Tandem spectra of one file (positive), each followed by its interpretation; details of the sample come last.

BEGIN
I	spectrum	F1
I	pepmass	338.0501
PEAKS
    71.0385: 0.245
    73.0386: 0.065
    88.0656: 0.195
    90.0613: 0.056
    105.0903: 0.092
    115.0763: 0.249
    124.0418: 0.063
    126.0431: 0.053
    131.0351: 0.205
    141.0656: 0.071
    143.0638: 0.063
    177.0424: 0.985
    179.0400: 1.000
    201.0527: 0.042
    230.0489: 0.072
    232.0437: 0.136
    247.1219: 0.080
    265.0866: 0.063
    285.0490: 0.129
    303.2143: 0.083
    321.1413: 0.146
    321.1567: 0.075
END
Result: Fragments with one fitting formula: 115.0763 C6H11O2+, 105.0903 C5H13O2+. No formula scored well. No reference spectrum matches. It comes off at 0.3 min.

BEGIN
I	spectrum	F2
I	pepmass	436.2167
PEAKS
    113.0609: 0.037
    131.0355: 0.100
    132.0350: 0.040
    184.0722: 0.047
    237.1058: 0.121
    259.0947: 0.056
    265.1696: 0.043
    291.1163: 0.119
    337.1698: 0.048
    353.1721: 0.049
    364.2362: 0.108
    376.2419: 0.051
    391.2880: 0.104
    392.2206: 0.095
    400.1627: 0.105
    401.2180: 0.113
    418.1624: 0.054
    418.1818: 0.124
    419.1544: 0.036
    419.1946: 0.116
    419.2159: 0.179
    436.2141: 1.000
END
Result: No formula scored well. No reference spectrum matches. It comes off at 0.3 min.

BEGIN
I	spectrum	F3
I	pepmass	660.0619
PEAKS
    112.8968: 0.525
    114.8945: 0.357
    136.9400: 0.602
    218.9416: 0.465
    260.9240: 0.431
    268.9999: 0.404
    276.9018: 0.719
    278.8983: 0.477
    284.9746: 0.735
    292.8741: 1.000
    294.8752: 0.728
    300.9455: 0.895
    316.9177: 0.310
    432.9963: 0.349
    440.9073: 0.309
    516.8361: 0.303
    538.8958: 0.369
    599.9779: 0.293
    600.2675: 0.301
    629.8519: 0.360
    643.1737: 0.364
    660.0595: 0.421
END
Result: Likely inorganic or metal-containing ion. Estimated probability 0.65. It comes off at 0.4 min.

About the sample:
Organism: Homo sapiens
This injection: method: reversed-phase LC-MS, positive mode, QTOF; clinical group: healthy control; treatment: rest; material: plasma
Data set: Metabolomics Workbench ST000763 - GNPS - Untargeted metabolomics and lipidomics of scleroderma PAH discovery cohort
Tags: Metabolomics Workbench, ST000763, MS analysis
